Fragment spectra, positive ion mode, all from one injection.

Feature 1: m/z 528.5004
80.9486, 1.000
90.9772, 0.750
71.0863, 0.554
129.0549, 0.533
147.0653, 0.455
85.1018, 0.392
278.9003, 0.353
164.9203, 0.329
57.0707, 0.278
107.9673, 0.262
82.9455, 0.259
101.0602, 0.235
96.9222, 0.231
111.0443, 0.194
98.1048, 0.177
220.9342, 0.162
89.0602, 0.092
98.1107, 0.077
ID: Tentative composition C32H66NO4+. This ion alone may not settle the call. Some main peaks are unassigned, so the spectrum may be mixed. Observed at 20.0 min.

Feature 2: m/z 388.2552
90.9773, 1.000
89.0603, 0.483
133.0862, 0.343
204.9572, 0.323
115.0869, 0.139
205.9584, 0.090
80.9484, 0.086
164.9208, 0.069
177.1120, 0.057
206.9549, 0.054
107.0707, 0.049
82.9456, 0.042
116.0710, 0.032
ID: Tentative composition C16H38NO9+. Some main peaks are unassigned, so the spectrum may be mixed. Observed at 20.0 min.

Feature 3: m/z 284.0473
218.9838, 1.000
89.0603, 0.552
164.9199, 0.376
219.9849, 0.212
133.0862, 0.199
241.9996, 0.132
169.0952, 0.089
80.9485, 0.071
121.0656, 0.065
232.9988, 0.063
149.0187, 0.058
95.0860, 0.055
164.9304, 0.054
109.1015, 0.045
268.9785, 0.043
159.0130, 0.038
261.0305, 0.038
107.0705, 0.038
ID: No formula scored well. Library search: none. Observed at 20.0 min.

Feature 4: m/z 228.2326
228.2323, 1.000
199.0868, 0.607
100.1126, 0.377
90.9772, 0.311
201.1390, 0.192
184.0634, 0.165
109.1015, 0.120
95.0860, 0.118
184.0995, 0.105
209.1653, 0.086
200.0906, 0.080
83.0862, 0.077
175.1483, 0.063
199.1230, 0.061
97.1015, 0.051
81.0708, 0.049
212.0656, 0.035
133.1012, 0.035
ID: Tentative composition C14H30NO+. The call may need more than this one scan. Observed at 20.1 min.

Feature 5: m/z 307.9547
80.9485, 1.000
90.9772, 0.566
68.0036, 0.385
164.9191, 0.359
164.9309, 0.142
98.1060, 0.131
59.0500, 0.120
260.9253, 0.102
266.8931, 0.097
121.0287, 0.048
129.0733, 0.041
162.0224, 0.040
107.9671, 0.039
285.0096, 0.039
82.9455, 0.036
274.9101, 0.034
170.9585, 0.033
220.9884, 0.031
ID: Likely inorganic or metal-containing ion. Observed at 20.1 min.

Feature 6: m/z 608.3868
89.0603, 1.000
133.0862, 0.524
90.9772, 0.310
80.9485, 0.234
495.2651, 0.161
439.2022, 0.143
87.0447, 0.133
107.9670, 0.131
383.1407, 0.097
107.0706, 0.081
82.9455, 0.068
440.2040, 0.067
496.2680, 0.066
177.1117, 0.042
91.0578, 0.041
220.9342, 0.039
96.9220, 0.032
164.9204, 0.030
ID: [M+NH4]+ of C26H54O14; best candidate, uncertain: HO-PEG13-OH, OCCOCCOCCOCCOCCOCCOCCOCCOCCOCCOCCOCCOCCO. Class: Organooxygen compounds. Observed at 20.1 min.
Ranked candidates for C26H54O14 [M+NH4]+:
- HO-PEG13-OH, OCCOCCOCCOCCOCCOCCOCCOCCOCCOCCOCCOCCOCCO: 57%
- other: 43%
Peaks:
- m/z 133.0862 C6H13O3+
- m/z 107.0706 C4H11O3+
- m/z 89.0603 C4H9O2+
- m/z 87.0447 C4H7O2+

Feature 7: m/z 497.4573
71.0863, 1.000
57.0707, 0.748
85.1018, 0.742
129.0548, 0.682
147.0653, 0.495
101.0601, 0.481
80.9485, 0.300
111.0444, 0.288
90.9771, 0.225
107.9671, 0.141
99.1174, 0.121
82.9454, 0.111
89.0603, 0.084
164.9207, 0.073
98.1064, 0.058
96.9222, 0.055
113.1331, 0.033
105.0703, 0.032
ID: Tentative composition C31H61O4+. The call may need more than this one scan. Observed at 20.2 min.
Peaks:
- m/z 147.0653 C6H11O4+
- m/z 129.0548 C6H9O3+
- m/z 111.0444 C6H7O2+
- m/z 101.0601 C5H9O2+
- m/z 99.1174 C7H15+
- m/z 85.1018 C6H13+
- m/z 71.0863 C5H11+
- m/z 57.0707 C4H9+

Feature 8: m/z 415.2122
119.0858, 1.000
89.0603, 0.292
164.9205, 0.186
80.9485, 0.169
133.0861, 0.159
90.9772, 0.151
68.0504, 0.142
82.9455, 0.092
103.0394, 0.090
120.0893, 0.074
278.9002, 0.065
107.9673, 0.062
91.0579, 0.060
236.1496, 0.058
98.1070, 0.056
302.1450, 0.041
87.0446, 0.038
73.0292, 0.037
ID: Tentative composition C24H31O6+. Observed at 20.2 min.
Peaks:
- m/z 119.0858 C9H11+
- m/z 103.0394 C4H7O3+

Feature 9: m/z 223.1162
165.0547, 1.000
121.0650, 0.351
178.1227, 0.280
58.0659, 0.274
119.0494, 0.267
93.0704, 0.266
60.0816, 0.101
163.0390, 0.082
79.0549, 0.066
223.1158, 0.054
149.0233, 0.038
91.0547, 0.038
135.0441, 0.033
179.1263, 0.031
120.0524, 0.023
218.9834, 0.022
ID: Tentative composition C12H16NO3+. The selected precursor is its M+1 isotope peak. Observed at 20.2 min.

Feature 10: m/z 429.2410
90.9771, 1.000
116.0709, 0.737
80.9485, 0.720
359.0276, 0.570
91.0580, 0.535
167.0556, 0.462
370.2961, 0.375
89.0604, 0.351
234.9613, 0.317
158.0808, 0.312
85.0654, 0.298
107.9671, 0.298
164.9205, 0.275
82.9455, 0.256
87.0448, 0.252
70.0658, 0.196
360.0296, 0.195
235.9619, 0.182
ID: Small ions: 116.0709 C5H10NO2+, 89.0604 C4H9O2+, 87.0448 C4H7O2+, 85.0654 C5H9O+, 70.0658 C4H8N+. Possible markers: 89.0604 (polyethylene glycol unit), 70.0658 (proline immonium). No formula scored well. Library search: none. Observed at 20.2 min.

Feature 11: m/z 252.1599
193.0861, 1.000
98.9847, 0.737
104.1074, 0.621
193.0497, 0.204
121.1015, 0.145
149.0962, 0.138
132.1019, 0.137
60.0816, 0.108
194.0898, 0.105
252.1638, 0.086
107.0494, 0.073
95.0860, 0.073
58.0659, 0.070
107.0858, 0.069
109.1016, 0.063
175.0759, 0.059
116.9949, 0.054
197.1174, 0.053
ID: Neutral losses: C3H9N to 193.0861. Small ions: 121.1015 C9H13+, 109.1016 C8H13+, 107.0858 C8H11+, 107.0494 C7H7O+, 104.1074 C5H14NO+, 95.0860 C7H11+, 60.0816 C3H10N+, 58.0659 C3H8N+. Possible markers: 104.1074 (choline). No formula scored well. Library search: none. Observed at 20.2 min.

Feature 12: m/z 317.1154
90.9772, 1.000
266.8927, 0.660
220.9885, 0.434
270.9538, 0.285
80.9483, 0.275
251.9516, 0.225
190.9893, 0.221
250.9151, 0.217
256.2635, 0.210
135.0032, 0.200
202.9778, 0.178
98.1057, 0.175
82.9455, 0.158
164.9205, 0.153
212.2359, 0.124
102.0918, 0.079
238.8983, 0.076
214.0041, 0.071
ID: Small ions: 102.0918 C5H12NO+. No formula scored well. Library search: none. Observed at 20.2 min.

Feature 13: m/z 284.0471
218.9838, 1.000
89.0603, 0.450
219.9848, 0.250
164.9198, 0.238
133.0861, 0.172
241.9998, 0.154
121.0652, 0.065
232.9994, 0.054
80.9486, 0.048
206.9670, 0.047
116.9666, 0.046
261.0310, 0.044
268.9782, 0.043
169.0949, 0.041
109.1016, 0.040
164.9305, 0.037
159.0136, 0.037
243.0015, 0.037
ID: No formula scored well. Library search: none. Observed at 20.2 min.

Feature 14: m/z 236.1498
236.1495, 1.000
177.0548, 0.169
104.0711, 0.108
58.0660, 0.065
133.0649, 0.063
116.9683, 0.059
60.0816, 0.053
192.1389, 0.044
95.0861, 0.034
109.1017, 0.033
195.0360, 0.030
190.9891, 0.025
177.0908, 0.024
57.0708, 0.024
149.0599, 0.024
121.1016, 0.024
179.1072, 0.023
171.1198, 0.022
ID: Small ions: 104.0711 C4H10NO2+, 60.0816 C3H10N+, 58.0660 C3H8N+, 57.0708 C4H9+. No formula scored well. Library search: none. Observed at 20.3 min.

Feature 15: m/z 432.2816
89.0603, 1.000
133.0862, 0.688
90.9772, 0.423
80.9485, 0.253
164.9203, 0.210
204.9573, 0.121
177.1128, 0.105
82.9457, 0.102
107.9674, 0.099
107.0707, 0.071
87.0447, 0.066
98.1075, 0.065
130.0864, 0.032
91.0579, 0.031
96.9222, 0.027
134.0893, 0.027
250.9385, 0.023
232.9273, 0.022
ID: Likely Nonaethylene glycol, OCCOCCOCCOCCOCCOCCOCCOCCOCCO or a close isomer (C18H38O10, [M+NH4]+). Class: Organooxygen compounds. Observed at 20.3 min.
Ranked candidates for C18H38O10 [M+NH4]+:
- Nonaethylene glycol, OCCOCCOCCOCCOCCOCCOCCOCCOCCO: 41%
- other: 59%
Peaks:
- m/z 177.1128 C8H17O4+
- m/z 133.0862 C6H13O3+
- m/z 107.0707 C4H11O3+
- m/z 89.0603 C4H9O2+
- m/z 87.0447 C4H7O2+

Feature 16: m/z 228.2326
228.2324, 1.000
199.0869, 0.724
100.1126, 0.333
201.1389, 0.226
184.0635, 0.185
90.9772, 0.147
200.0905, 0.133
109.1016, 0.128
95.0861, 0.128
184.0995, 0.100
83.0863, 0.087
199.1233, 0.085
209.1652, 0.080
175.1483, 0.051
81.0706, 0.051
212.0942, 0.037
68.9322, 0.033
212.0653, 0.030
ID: Tentative composition C14H30NO+. The call may need more than this one scan. Observed at 20.3 min.

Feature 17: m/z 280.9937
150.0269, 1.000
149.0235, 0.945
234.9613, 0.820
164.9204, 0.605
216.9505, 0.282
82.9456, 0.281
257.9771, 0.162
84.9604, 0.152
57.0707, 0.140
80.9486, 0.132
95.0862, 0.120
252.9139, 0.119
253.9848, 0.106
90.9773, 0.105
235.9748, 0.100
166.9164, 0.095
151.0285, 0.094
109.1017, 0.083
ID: Neutral losses: HCN to 253.9848. Small ions: 57.0707 C4H9+. No formula scored well. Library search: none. Observed at 20.3 min.

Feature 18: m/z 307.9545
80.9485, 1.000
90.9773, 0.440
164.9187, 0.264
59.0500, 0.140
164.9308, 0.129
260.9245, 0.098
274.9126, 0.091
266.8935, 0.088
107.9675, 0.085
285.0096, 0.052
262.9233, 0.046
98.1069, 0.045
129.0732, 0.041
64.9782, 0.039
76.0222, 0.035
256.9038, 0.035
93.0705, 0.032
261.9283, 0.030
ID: Likely inorganic or metal-containing ion. Observed at 20.3 min.

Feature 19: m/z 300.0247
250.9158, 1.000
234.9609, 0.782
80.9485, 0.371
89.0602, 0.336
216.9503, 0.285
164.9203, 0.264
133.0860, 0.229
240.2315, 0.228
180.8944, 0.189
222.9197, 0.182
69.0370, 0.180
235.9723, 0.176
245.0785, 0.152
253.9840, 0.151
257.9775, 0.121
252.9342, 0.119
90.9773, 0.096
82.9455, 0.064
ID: Likely inorganic or metal-containing ion. Observed at 20.3 min.

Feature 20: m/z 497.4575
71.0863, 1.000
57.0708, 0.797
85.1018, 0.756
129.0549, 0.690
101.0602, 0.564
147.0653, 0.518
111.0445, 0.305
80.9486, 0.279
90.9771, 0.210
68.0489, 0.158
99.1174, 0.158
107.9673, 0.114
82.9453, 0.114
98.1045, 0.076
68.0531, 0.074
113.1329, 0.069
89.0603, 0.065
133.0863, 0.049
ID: Tentative composition C31H61O4+. The call may need more than this one scan. Observed at 20.4 min.
Peaks:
- m/z 147.0653 C6H11O4+
- m/z 129.0549 C6H9O3+
- m/z 113.1329 C8H17+
- m/z 111.0445 C6H7O2+
- m/z 101.0602 C5H9O2+
- m/z 99.1174 C7H15+
- m/z 85.1018 C6H13+
- m/z 71.0863 C5H11+
- m/z 57.0708 C4H9+

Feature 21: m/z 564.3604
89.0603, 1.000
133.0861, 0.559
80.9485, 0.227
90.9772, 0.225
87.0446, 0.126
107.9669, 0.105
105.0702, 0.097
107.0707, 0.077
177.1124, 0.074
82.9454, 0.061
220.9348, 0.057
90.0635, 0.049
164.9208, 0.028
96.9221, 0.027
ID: Likely dodecaethylene glycol, OCCOCCOCCOCCOCCOCCOCCOCCOCCOCCOCCOCCO or a close isomer (C24H50O13, [M+NH4]+). Class: Organooxygen compounds. Observed at 20.4 min.
Ranked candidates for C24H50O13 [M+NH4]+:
- dodecaethylene glycol, OCCOCCOCCOCCOCCOCCOCCOCCOCCOCCOCCOCCO: 46%
- other: 54%
Peaks:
- m/z 177.1124 C8H17O4+
- m/z 133.0861 C6H13O3+
- m/z 107.0707 C4H11O3+
- m/z 105.0702 C8H9+
- m/z 89.0603 C4H9O2+
- m/z 87.0446 C4H7O2+

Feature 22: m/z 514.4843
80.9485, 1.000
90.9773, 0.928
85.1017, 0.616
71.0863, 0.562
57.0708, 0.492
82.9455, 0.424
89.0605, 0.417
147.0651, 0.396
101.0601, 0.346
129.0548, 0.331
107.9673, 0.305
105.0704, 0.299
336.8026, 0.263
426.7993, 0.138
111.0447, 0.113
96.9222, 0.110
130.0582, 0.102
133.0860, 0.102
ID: Small ions: 111.0447 C6H7O2+, 105.0704 C8H9+, 101.0601 C5H9O2+, 89.0605 C4H9O2+, 85.1017 C6H13+, 71.0863 C5H11+, 57.0708 C4H9+. Possible markers: 89.0605 (polyethylene glycol unit). No formula scored well. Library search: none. Observed at 20.4 min.

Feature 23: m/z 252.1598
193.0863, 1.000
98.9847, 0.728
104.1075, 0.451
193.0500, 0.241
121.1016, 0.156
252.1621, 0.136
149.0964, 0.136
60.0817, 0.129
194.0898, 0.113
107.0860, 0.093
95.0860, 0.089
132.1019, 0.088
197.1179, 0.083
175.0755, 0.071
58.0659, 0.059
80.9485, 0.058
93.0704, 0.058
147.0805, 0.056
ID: Neutral losses: C3H9N to 193.0863. Small ions: 149.0964 C10H13O+, 121.1016 C9H13+, 107.0860 C8H11+, 104.1075 C5H14NO+, 95.0860 C7H11+, 93.0704 C7H9+, 58.0659 C3H8N+. Possible markers: 104.1075 (choline). No formula scored well. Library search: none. Observed at 20.4 min.

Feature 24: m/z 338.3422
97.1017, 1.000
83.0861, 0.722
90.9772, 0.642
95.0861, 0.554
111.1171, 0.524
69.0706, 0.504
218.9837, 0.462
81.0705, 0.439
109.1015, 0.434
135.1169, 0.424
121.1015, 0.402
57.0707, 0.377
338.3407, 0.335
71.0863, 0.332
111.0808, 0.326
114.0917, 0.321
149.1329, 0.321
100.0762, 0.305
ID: C22H44NO+; most likely C22H43NO as [M+H]+. No structure assigned. Class: Fatty Acyls. Observed at 20.4 min.
Peaks:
- m/z 338.3407 C22H44NO+ precursor
- m/z 149.1329 C11H17+ (loss of C11H27NO)
- m/z 135.1169 C10H15+
- m/z 121.1015 C9H13+
- m/z 114.0917 C6H12NO+
- m/z 111.1171 C8H15+
- m/z 111.0808 C7H11O+
- m/z 109.1015 C8H13+
- m/z 100.0762 C5H10NO+
- m/z 97.1017 C7H13+
- m/z 95.0861 C7H11+
- m/z 83.0861 C6H11+
- m/z 81.0705 C6H9+
- m/z 71.0863 C5H11+
- m/z 69.0706 C5H9+
- m/z 57.0707 C4H9+

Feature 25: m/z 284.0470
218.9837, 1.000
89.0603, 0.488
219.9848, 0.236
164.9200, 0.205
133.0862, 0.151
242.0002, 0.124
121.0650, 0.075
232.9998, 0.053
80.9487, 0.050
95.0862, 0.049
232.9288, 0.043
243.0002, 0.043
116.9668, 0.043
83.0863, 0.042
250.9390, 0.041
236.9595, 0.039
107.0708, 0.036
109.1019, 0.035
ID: Neutral losses: C3H6 to 242.0002. No formula scored well. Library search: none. Observed at 20.4 min.

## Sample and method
Species: Mus musculus
Instrument: Q Exactive Plus
Strain: Neuro-2a
Treatment: acetamiprid
Material: cells
Data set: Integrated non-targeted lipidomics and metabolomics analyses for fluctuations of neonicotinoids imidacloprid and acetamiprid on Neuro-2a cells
